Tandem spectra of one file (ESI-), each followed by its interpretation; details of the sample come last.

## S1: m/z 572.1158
572.1161:100[C19H23N7O12P- (precursor)] 300.0436:74 134.0467:50 323.0355:22 437.0603:22 503.1174:22[C16H22N7O10P-•] 96.9691:18[H2O4P-] 271.9988:18 328.0400:18 211.0058:13
Which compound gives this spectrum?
Tentative composition C19H23N7O12P-. (p = 0.75). It comes off at 7.7 min.

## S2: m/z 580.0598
338.9841:100 563.0209:44 96.9691:36[H2O4P-] 241.0175:33 300.0558:32 580.0518:32[C15H24N3O17P2- (precursor)] 272.0104:16 323.0178:16 320.0221:12 320.9705:12
What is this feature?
Ion C15H24N3O17P2-, likely [M-H]- of C15H25N3O17P2; structure open. A better scan would help confirm this. (p = 0.71). It comes off at 7.7 min.

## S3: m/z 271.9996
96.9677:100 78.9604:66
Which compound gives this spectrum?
Tentative composition C6H11NO7PS-. A better scan would help confirm this. Some main peaks are unassigned, so the spectrum may be mixed. It comes off at 7.7 min.

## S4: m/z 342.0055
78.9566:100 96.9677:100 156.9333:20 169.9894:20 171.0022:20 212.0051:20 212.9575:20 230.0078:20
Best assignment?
Likely inorganic or metal-containing ion. (p = 0.65). It comes off at 7.7 min.

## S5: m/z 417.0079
78.9591:100[O3P-] 168.9943:32[C2H7N2O3P2-] 96.9718:25 241.0415:19[C7H15O5P2- loss of C3N2O7] 111.0180:13 183.0744:13 209.0549:13 259.0132:13 262.0092:13 304.9753:13[C8H7N2O7P2- loss of C2H8O5]
What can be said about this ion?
Ion C10H15N2O12P2-, likely [M-H]- of C10H16N2O12P2; structure open. A better scan would help confirm this. (p = 0.86). It comes off at 7.7 min.
Possible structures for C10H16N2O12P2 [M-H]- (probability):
COP(=O)(O)OP(=O)(O)OCC1OC(n2ccc(=O)[nH]c2=O)C(O)C1O, p=23%
COP(=O)(O)OC1C(COP(=O)(O)O)OC(n2ccc(=O)[nH]c2=O)C1O, p=6%
Cc1cn(C2OC(COP(=O)(O)OP(=O)(O)O)C(O)C2O)c(=O)[nH]c1=O, p=4%
CC1(O)C(O)C(COP(=O)(O)OP(=O)(O)O)OC1n1ccc(=O)[nH]c1=O, p=4%
O=c1ccn(C2OC(COP(=O)(O)OP(=O)(O)O)C(CO)C2O)c(=O)[nH]1, p=4%
none of these, p=59%

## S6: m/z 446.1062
225.0187:100 243.0264:78[C6H12O8P-] 446.1043:72[C14H25NO13P- (precursor)] 96.9691:60[H2O4P-] 345.0595:60[C10H18O11P- loss of C4H7NO2] 78.9541:48 154.9698:36 178.8799:36 428.1000:36 168.9888:24
Annotation?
Tentative composition C14H25NO13P-. (p = 0.59). It comes off at 7.7 min.

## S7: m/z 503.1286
503.1267:100[C16H28N2O14P- (precursor)] 300.0557:76[C8H14NO11-] 282.0359:51 402.0804:45[C12H21NO12P- loss of C4H7NO2] 96.9718:43 180.9909:26[C4H6O6P-] 264.0282:26 78.9579:24[O3P-] 259.0177:8 342.0644:8[C13H15N2O7P-•]
Which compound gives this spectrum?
Ion C16H28N2O14P-, likely [M-H]- of C16H29N2O14P; structure open. Likely class: Organooxygen compounds. A better scan would help confirm this. (p = 0.90). It comes off at 7.7 min.
Possible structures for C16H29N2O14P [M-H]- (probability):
diacetylchitobiose-6'-phosphate, CC(=O)NC1C(O)OC(CO)C(OC2OC(COP(=O)(O)O)C(O)C(O)C2NC(C)=O)C1O, p=13%
alpha-ManpAc-(1-P-6)-ManpAc, CC(=O)NC1C(O)OC(COP(=O)(O)OC2OC(CO)C(O)C(O)C2NC(C)=O)C(O)C1O, p=6%
CC(=O)NC1C(O)OC(COC2OC(CO)C(OP(=O)(O)O)C(O)C2NC(C)=O)C(O)C1O, p=4%
none of these, p=77%

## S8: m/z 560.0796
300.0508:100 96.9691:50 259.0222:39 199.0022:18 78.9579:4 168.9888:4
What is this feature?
No confident match or formula. It comes off at 7.7 min.

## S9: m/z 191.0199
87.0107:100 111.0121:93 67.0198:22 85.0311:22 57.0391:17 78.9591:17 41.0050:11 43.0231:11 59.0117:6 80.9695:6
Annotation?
Likely Citric acid, O=C(O)CC(O)(CC(=O)O)C(=O)O (C6H8O7, [M-H]-). Some main peaks are unassigned, so the spectrum may be mixed. It comes off at 7.8 min.

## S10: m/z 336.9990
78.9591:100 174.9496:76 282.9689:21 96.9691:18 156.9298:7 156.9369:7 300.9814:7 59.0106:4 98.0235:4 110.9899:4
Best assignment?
Likely inorganic or metal-containing ion. (p = 0.80). It comes off at 7.8 min.

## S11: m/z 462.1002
300.0485:100[C8H15NO9P- loss of C6H10O5] 462.1053:64[C14H25NO14P- (precursor)] 241.0088:46 96.9719:40 180.9910:32[C4H6O6P-] 78.9579:28[O3P-] 259.0200:21 132.0338:21 213.0990:18[C7H17O7-] 449.1456:16
What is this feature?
Ion C14H25NO14P-, likely [M-H]- of C14H26NO14P; structure open. (p = 0.81). It comes off at 7.8 min.
Possible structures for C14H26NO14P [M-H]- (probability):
6-(N-acetyl-glucosaminyl-1-phosphono)-mannose, CC(=O)NC1C(OP(=O)(O)OCC2OC(O)C(O)C(O)C2O)OC(CO)C(O)C1O, p=19%
beta-Galp6P-(1->4)-GlcpNAc, CC(=O)NC1C(O)OC(CO)C(OC2OC(COP(=O)(O)O)C(O)C(O)C2O)C1O, p=7%
CC(=O)NC1C(OC2C(O)C(O)C(O)C(OP(=O)(O)O)C2O)OC(CO)C(O)C1O, p=4%
CC(=O)NC1C(O)OC(CO)C(OC2OC(CO)C(OP(=O)(O)O)C(O)C2O)C1O, p=3%
none of these, p=67%

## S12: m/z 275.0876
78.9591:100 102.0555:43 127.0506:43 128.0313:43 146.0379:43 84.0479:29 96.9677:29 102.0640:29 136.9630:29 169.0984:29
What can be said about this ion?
Tentative composition C10H15N2O7-. Some main peaks are unassigned, so the spectrum may be mixed. It comes off at 7.8 min.

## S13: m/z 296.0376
175.0220:100[C4H5N3O5-•] 143.0478:85[C8H5N3-•] 120.0126:75[C3H6NO2S- loss of C5H8N2O3S] 102.0015:27[C3H4NOS- loss of C5H10N2O4S] 177.0317:20[C8H5N2O3- loss of H9NO2S2] 41.9998:14[CNO-] 74.0220:14 85.0453:14 86.0174:14 58.0271:7
Which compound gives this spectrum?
[M-H]- of C8H15N3O5S2; probably Cystinylglycine, NC(CSSCC(N)C(=O)NCC(=O)O)C(=O)O or a near isomer. Likely class: Carboxylic acids and derivatives. (p = 0.74). It comes off at 7.8 min.
Possible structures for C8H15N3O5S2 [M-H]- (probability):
Cystinylglycine, NC(CSSCC(N)C(=O)NCC(=O)O)C(=O)O, p=74%
none of these, p=26%

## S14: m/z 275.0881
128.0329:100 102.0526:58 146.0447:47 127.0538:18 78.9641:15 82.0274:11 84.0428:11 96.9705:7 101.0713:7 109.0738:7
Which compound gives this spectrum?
The ion is C10H15N2O7-. It comes off at 7.8 min.

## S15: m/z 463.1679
145.0632:100[C8H7N3-•] 325.1172:21 463.1660:14[C17H27N4O11- (precursor)] 96.0084:8[C4H2NO2-] 96.9677:8 127.0506:8[C5H7N2O2-] 179.0472:8[C8H7N2O3-] 323.0278:8 343.1333:8[C11H23N2O10- loss of C6H4N2O] 445.1669:8
Annotation?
Ion C17H27N4O11-, likely [M-H]- of C17H28N4O11; structure open. A better scan would help confirm this. (p = 0.88). It comes off at 7.8 min.

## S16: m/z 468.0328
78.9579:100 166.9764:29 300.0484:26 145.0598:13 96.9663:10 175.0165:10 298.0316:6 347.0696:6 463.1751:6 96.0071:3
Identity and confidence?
Likely inorganic or metal-containing ion. A better scan would help confirm this. (p = 0.78). It comes off at 7.8 min.

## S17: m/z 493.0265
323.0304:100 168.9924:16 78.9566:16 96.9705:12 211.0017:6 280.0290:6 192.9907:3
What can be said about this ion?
Tentative composition C12H19N2O15P2-. It comes off at 7.8 min.

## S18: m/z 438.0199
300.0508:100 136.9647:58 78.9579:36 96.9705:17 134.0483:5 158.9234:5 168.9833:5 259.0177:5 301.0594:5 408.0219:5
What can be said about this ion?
Likely inorganic or metal-containing ion. (p = 0.80). It comes off at 7.8 min.

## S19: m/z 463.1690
145.0615:100[C5H9N2O3-] 463.1721:16[C17H27N4O11- (precursor)] 96.0098:12[C4H2NO2-] 127.0570:11 325.1147:11 445.1581:9[C17H25N4O10- loss of H2O] 210.9996:5 299.0999:5 300.0508:5[C15H10NO6- loss of C2H17N3O5] 301.0447:5
Best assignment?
Ion C17H27N4O11-, likely [M-H]- of C17H28N4O11; structure open. A better scan would help confirm this. (p = 0.85). It comes off at 7.8 min.

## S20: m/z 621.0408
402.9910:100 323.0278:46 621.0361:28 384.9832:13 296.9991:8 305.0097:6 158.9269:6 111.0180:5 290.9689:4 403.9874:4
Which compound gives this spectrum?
Ion C17H23N2O19P2-, likely [M-H]- of C17H24N2O19P2; structure open. Likely class: Pyrimidine nucleotides. (p = 0.88). It comes off at 7.8 min.
Possible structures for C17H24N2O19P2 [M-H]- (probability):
CC(=O)OC1C(O)C(OP(=O)(O)OP(=O)(O)OCC2OC(n3ccc(=O)[nH]c3=O)C(O)C2O)OC(C(=O)O)C1O (in silico), p=11%
CC(=O)OC1C(C(=O)O)OC(OP(=O)(O)OP(=O)(O)OCC2OC(n3ccc(=O)[nH]c3=O)C(O)C2O)C(O)C1O (in silico), p=5%
CC(=O)OC1C(OP(=O)(O)OP(=O)(O)OCC2OC(n3ccc(=O)[nH]c3=O)C(O)C2O)OC(C(=O)O)C(O)C1O (in silico), p=3%
none of these, p=81%

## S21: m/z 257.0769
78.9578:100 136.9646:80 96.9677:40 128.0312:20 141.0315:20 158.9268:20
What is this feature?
Tentative composition C10H13N2O6-. Another ion of the same compound would help confirm this. Some main peaks are unassigned, so the spectrum may be mixed. It comes off at 7.8 min.

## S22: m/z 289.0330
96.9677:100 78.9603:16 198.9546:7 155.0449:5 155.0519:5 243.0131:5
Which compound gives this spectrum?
The ion is C7H14O10P-. A better scan would help confirm this. Some main peaks are unassigned, so the spectrum may be mixed. It comes off at 7.8 min.

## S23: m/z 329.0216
96.9704:100[H2O4P-] 78.9603:55 185.0550:22 123.0548:14 167.0508:8 153.0654:6 74.0268:5 100.0019:5
What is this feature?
Ion C8H14N2O8PS-, likely [M-H]- of C8H15N2O8PS; structure open. Likely class: Carboxylic acids and derivatives. (p = 0.88). It comes off at 7.8 min.
Possible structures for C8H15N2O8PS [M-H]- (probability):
O=C(O)CNC(=O)C(CS)NC(=O)CCOP(=O)(O)O (in silico), p=16%
none of these, p=84%

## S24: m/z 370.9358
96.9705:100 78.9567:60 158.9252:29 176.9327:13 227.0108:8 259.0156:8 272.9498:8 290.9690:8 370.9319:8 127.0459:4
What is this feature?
Likely inorganic or metal-containing ion. (p = 0.65) The spectrum may be mixed. It comes off at 7.8 min.

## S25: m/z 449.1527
113.0347:100[C4H5N2O2-] 197.0566:76[C8H9N2O4-] 153.0673:76[C7H9N2O2-] 131.0459:69[C4H7N2O3-] 267.1104:47 311.1063:29 96.0112:25 179.0454:17[C8H7N2O3-] 316.1203:17 317.1004:17[C12H17N2O8- loss of C4H8N2O3]
Which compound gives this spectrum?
Ion C16H25N4O11-, likely [M-H]- of C16H26N4O11; structure open. (p = 0.87). It comes off at 7.8 min.

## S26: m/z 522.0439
408.0079:100 522.0388:90[C15H18N5O12P2- (precursor)] 78.9592:37[O3P-] 254.9408:37 290.9666:37 328.0452:37 426.0182:37 96.9691:28[H2O4P-] 166.9728:28 272.9498:28
Annotation?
Ion C15H18N5O12P2-, likely [M-H]- of C15H19N5O12P2; structure open. Likely class: Purine nucleotides. A better scan would help confirm this. (p = 0.92). It comes off at 7.8 min.
Possible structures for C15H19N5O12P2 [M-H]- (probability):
Nc1ncnc2c1ncn2C1OC(COP(=O)(O)OP(=O)(O)OCC2C=CC(=O)O2)C(O)C1O (in silico), p=14%
none of these, p=86%

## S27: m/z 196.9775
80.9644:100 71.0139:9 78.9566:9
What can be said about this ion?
Likely inorganic or metal-containing ion. (p = 0.80). It comes off at 7.9 min.

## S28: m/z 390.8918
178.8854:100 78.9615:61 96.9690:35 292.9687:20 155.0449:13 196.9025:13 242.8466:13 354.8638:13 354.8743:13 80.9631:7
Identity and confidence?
Likely inorganic or metal-containing ion. (p = 0.65) The spectrum may be mixed. It comes off at 7.9 min.

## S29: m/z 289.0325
96.9691:100[H2O4P- loss of C7H12O6] 78.9604:49 111.0135:19 87.0146:9 85.0285:5[C4H5O2-] 67.0163:3 101.0233:3 131.0829:3 132.0305:3 190.9738:3
Identity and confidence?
The ion is C7H14O10P-. Likely class: Organooxygen compounds. A better scan would help confirm this. (p = 0.98). It comes off at 7.9 min.

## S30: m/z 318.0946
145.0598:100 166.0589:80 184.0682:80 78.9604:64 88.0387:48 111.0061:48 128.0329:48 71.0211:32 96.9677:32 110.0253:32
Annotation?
Tentative composition C11H16N3O8-. It comes off at 7.9 min.

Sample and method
Organism or sample type: Homo sapiens
Instrument: ABI Sciex 6600 TripleTOF
Study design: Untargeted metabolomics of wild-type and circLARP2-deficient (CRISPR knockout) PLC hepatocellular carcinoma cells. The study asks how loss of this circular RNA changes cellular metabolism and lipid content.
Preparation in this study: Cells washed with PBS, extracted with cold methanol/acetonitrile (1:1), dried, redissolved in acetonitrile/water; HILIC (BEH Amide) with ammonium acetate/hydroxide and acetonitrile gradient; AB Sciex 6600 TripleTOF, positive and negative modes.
Sample metadata: material: Cultured cells; strain: PLC/PRF/5 (PLC) hepatocellular carcinoma cell line; genotype: wild type; chromatography: HILIC; ACQUITY UPLC BEH Amide (100 x 2.1mm,1.7um)
Data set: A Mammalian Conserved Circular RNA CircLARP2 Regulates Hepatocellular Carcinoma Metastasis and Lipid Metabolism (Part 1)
